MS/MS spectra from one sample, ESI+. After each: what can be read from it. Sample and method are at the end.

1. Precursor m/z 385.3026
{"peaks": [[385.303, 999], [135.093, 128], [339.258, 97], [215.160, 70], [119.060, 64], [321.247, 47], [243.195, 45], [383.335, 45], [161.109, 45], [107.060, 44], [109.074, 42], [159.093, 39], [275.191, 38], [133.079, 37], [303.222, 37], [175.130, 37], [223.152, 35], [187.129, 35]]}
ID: Mass differences fit C2H6O to 339.258. Fragments with one fitting formula: 119.060 C7H7N2+, 107.060 C6H7N2+. No formula scored well. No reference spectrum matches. tR 6.4 min.

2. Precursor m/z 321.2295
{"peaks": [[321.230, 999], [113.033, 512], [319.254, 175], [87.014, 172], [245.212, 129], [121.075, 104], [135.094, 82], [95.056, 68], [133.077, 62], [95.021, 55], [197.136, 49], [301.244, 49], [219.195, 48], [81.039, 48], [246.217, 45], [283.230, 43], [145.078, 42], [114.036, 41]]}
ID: Fragments with one fitting formula: 121.075 C7H9N2+. No formula scored well. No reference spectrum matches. tR 6.4 min.

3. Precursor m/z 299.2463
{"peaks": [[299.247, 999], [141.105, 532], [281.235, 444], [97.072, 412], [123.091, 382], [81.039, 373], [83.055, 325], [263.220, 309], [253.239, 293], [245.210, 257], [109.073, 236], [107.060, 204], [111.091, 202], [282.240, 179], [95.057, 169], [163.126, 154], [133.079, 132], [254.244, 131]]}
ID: Mass differences fit H2O to 281.235, CH2O2 to 253.239. Fragments with one fitting formula: 123.091 C7H11N2+, 107.060 C6H7N2+. No formula scored well. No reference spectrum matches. tR 6.4 min.

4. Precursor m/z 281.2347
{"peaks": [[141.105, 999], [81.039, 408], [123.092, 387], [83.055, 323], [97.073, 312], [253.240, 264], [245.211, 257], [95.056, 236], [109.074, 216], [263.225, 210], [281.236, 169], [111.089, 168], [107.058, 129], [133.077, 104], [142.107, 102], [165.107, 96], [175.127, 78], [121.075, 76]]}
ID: Mass differences fit CO to 253.240. Fragments with one fitting formula: 123.092 C7H11N2+, 121.075 C7H9N2+. No formula scored well. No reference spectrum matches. tR 6.5 min.

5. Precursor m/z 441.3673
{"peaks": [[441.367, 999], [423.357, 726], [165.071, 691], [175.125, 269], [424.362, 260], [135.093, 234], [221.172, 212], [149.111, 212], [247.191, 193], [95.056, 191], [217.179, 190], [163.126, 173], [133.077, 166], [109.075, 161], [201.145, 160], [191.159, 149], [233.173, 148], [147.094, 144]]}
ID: Fragments with one fitting formula: 165.071 C13H9+, 109.075 C6H9N2+. No formula scored well. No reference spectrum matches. tR 6.5 min.

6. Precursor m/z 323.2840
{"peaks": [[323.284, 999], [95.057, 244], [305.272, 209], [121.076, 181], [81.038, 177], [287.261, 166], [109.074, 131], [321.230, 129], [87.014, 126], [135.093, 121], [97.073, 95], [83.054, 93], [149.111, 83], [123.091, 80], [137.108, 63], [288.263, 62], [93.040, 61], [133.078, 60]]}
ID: Mass differences fit H2O to 305.272, 2 H2O to 287.261. Fragments with one fitting formula: 123.091 C7H11N2+, 121.076 C7H9N2+. No formula scored well. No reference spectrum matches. tR 6.5 min.

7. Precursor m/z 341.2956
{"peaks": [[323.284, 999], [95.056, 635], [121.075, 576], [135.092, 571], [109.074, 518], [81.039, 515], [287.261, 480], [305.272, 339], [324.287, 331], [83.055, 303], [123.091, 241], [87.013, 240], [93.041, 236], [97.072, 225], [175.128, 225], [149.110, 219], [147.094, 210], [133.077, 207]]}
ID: Mass differences fit H2O to 323.284, 2 H2O to 305.272, 3 H2O to 287.261. Fragments with one fitting formula: 121.075 C7H9N2+. No formula scored well. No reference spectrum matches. tR 6.5 min.

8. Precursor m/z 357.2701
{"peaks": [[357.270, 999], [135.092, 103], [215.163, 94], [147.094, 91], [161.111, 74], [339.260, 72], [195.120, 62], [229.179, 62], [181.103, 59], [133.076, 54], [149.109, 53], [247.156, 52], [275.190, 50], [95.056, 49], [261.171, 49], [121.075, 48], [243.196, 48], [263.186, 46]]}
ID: Fragments with one fitting formula: 135.092 C8H11N2+, 133.076 C8H9N2+. No formula scored well. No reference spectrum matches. tR 6.5 min.

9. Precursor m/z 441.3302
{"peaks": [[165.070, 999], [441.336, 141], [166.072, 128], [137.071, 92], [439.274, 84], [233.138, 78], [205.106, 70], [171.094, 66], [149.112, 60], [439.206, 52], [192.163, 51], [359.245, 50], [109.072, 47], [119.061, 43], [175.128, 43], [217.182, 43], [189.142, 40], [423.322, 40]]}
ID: Ranked ion formulas (unconfirmed): C21H50N2O3PS+ 0.08. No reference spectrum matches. tR 6.5 min.

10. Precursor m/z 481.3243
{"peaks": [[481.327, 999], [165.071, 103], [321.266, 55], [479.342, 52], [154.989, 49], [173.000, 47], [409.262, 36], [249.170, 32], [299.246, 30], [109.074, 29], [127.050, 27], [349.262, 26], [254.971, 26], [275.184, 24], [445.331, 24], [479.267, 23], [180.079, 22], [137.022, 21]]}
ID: Fragments with one fitting formula: 127.050 C5H7N2O2+. No formula scored well. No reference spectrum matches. tR 6.6 min.

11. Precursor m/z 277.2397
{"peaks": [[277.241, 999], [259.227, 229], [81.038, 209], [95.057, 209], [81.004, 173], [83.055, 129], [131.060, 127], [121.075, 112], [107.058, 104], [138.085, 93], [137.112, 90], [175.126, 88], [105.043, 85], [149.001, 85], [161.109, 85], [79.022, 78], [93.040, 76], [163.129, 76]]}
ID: Mass differences fit H2O to 259.227. No formula scored well. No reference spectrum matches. tR 6.6 min.

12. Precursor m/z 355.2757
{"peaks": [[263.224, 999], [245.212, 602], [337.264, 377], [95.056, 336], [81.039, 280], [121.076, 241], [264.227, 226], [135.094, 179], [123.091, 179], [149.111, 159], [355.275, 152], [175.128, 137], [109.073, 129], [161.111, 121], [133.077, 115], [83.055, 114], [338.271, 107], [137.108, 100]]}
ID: Mass differences fit H2O to 337.264. Ranked ion formulas (unconfirmed): C23H35N2O+ 0.89. The first would be C23H34N2O as [M+H]+. If C23H35N2O+: fragment formulas: 337.264 C23H33N2+, 137.108 C8H13N2+, 133.077 C8H9N2+, 123.091 C7H11N2+, 121.076 C7H9N2+. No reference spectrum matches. tR 6.7 min.

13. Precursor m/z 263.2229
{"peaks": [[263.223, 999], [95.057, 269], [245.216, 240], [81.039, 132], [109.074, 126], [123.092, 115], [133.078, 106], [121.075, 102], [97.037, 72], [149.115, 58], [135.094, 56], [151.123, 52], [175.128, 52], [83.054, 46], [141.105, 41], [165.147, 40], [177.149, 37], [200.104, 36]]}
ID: Fragments with one fitting formula: 151.123 C9H15N2+, 123.092 C7H11N2+. No formula scored well. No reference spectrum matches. tR 6.7 min.

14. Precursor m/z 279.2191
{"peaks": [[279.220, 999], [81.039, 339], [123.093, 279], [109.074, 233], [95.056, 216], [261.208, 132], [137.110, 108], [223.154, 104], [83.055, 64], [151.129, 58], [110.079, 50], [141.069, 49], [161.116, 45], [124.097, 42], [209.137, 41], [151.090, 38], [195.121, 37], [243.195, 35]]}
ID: Mass differences fit H2O to 261.208. No formula scored well. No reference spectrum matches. tR 6.8 min.

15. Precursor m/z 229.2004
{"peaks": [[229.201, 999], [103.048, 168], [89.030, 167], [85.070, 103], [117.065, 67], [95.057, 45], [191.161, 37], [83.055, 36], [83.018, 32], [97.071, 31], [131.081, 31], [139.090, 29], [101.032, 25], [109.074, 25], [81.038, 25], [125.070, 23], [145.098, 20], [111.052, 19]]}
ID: No formula scored well. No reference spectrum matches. tR 6.8 min.

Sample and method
Organism: Homo sapiens
Mass spectrometer: maXis
Treatment: storage in 95% ethanol
Material: feces on swab
Study: 20200205 FecalKit LCMS Evaluation
